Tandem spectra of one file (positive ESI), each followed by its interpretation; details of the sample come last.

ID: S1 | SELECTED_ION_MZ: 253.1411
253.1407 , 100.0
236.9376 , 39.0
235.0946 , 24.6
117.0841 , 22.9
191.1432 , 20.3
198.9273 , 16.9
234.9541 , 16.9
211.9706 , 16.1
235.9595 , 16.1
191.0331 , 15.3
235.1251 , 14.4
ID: Ion formula probably C12H22NaO4+. This scan alone may not settle the call. Elutes at 3.1 min.

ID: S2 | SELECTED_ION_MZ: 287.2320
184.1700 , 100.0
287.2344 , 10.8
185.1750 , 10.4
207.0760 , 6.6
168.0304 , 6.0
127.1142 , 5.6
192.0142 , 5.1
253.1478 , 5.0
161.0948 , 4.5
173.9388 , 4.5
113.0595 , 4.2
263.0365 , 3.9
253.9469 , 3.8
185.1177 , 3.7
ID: Composition C15H31N2O3+; not identified further. This scan alone may not settle the call. Elutes at 3.3 min.
Chance of each structure for C15H30N2O3 [M+H]+: carboxymethyl-dimethyl-[3-(octanoylamino)propyl]azanium, CCCCCCCC(=O)NCCC[N+](C)(C)CC(=O)[O-]: 19% | other: 81%
Peaks: 113.0595 C6H9O2+ loss of C9H22N2O | 184.1700 C11H22NO+ loss of C4H9NO2 | 287.2344 C15H31N2O3+ precursor

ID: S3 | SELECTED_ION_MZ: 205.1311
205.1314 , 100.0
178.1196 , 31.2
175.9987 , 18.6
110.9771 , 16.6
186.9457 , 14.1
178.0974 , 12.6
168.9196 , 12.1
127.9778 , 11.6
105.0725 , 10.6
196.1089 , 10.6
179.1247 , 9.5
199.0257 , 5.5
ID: Ion formula probably C10H18N2NaO+. This scan alone may not settle the call. Elutes at 3.3 min.

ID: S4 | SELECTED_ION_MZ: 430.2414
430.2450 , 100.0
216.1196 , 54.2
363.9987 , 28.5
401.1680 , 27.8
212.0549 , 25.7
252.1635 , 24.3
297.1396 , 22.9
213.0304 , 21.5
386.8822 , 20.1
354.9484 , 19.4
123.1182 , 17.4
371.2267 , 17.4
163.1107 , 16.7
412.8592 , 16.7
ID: Ion formula probably C21H36NO8+. This scan alone may not settle the call. Elutes at 3.0 min.

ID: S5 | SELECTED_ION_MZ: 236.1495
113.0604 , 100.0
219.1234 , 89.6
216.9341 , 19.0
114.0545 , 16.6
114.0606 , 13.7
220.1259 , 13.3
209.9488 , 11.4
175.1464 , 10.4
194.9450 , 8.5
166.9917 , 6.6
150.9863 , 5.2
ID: Ion formula probably C10H22NO5+. This scan alone may not settle the call. Elutes at 2.9 min.
Peaks: 113.0604 C6H9O2+ loss of C4H13NO3 | 114.0545 C5H8NO2+ loss of C5H14O3 | 219.1234 C10H19O5+ loss of NH3

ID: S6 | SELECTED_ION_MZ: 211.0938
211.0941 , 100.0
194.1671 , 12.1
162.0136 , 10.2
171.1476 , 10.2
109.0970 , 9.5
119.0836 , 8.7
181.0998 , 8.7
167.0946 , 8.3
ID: Ion formula probably C11H15O4+. This scan alone may not settle the call. Elutes at 3.1 min.

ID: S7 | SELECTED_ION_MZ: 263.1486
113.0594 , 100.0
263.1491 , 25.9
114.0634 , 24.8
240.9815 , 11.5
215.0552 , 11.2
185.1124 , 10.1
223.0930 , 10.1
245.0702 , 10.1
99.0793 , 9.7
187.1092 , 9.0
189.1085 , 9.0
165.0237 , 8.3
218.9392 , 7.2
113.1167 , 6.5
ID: Likely the lipid MG 9:1;O2 (C12H22O6, [M+H]+). This scan alone may not settle the call. Elutes at 3.1 min.
Peaks: 99.0793 C6H11O+ loss of C6H12O5 | 113.0594 C6H9O2+ loss of C6H14O4 | 263.1491 C12H23O6+ precursor

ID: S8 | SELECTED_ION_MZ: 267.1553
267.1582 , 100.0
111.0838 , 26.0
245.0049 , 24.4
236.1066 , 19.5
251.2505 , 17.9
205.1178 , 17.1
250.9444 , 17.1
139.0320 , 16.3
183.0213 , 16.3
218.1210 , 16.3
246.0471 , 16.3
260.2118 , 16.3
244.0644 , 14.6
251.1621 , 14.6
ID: Ion formula probably C13H24NaO4+. This scan alone may not settle the call. Some main peaks are unassigned, so the spectrum may be mixed. Elutes at 2.8 min.

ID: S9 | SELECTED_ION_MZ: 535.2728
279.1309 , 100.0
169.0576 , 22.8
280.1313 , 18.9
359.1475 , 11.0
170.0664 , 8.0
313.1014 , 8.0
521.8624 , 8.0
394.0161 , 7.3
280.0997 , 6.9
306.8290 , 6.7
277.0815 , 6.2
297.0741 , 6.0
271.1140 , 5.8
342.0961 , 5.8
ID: Ion formula probably C24H40N4NaO8+. This scan alone may not settle the call. Elutes at 2.8 min.
Peaks: 170.0664 C4H12NO6+ | 297.0741 C12H13N2O7+ | 342.0961 C13H16N3O8+ loss of C11H24NNa

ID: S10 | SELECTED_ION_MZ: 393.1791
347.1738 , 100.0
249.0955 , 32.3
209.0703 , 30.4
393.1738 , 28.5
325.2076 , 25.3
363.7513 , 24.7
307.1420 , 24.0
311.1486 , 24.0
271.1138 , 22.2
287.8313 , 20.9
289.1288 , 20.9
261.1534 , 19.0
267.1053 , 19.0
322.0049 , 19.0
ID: Mass differences fit CH2O2 to 347.1738. Elutes at 3.3 min.

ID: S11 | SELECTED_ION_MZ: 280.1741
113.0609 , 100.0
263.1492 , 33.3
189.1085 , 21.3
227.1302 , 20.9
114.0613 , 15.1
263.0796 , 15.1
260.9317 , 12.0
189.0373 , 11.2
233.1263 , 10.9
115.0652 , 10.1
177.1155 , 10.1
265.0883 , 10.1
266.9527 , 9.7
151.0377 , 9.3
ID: Ion formula probably C12H26NO6+. This scan alone may not settle the call. Elutes at 3.0 min.
Peaks: 113.0609 C6H9O2+ loss of C6H17NO4 | 151.0377 C8H7O3+ loss of C4H19NO3 | 227.1302 C12H19O4+ loss of 2 H2O + NH3 | 263.1492 C12H23O6+ loss of NH3

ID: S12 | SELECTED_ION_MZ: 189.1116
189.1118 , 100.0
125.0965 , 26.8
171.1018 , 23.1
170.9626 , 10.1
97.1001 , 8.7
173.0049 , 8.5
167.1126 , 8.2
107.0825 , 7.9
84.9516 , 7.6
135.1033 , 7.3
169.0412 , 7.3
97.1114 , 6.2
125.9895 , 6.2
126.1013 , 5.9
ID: Likely formula C9H16O4 ([M+H]+, ion C9H17O4+). Elutes at 3.1 min.

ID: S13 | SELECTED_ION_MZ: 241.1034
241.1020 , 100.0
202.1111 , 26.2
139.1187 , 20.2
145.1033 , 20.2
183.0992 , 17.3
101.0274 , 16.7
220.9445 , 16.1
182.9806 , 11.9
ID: Ion formula probably C10H18NaO5+. Another ion of the same compound would help confirm this. Elutes at 3.0 min.

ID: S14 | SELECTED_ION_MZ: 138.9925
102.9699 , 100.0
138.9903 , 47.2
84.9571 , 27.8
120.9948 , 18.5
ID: Reads as inorganic or metal-containing ion. Elutes at 3.2 min.

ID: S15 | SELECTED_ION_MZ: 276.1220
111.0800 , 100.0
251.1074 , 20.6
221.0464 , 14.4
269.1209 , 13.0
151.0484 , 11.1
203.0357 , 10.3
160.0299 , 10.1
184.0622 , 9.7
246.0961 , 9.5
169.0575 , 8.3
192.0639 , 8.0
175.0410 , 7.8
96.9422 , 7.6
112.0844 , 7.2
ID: Ranked ion formulas (unconfirmed): C15H18NO4+ 0.69. If right, neutral C15H17NO4, [M+H]+. Under C15H18NO4+: assigned ions: 203.0357 C11H7O4+, 192.0639 C10H10NO3+, 184.0622 C8H10NO4+, 111.0800 C7H11O+. Elutes at 2.8 min.

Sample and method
Organism: Homo sapiens
Mass spectrometer: maXis
Material: skin swab, armpit
Method: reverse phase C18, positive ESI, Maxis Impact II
Time: Week 6
Clinical group: healthy
Project: Lululemon clothes study
